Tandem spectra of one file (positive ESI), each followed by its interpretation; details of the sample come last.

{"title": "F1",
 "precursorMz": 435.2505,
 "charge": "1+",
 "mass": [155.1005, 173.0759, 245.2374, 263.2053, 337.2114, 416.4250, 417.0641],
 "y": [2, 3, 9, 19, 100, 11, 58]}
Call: Probably LPA 18:2, C21H39O7P, as [M+H]+. A better scan would help confirm this. It comes off at 2006 s. Collision energy 35.

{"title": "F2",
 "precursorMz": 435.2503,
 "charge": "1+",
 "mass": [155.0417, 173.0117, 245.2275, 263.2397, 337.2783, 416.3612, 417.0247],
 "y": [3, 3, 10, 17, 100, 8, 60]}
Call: Tentative composition C21H40O7P+. A better scan would help confirm this. Much of the strong signal is not assigned to this ion. It comes off at 2009 s. Collision energy 35.

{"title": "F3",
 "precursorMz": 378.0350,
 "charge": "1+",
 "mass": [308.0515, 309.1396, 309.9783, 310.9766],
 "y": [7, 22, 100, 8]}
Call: Reads as inorganic or metal-containing ion. It comes off at 2005 s. Collision energy 35.

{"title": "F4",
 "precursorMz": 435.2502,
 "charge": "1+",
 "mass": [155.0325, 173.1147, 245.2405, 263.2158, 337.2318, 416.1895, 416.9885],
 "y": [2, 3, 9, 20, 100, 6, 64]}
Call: Probably LPA 18:2, C21H39O7P, as [M+H]+. A better scan would help confirm this. It comes off at 2002 s. Collision energy 35.

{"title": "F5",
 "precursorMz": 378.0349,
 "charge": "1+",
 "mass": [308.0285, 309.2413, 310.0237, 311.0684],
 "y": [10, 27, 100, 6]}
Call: Reads as inorganic or metal-containing ion. A better scan would help confirm this. It comes off at 2003 s. Collision energy 35.

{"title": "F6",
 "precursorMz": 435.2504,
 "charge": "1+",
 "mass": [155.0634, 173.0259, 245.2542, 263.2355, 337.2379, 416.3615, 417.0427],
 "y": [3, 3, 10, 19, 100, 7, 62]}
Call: Probably LPA 18:2, C21H39O7P, as [M+H]+. A better scan would help confirm this. It comes off at 2004 s. Collision energy 35.

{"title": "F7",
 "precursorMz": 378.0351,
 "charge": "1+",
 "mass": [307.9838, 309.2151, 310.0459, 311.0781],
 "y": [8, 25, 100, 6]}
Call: Reads as inorganic or metal-containing ion. A better scan would help confirm this. It comes off at 2008 s. Collision energy 35.

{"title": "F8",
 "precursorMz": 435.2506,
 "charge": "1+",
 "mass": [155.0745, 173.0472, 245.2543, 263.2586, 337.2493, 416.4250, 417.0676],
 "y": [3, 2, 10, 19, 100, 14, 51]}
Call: Probably LPA 18:2, C21H39O7P, as [M+H]+. A better scan would help confirm this. It comes off at 2007 s. Collision energy 35.

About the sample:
Listed for the study as a whole: Jatropha curcas, blank sample
Mass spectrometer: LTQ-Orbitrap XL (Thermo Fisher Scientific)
Run details: isolate: KDRI2022_SE15_JC0002; dev stage: stage 2; tissue: fruit; organism: Jatropha curcas
Project: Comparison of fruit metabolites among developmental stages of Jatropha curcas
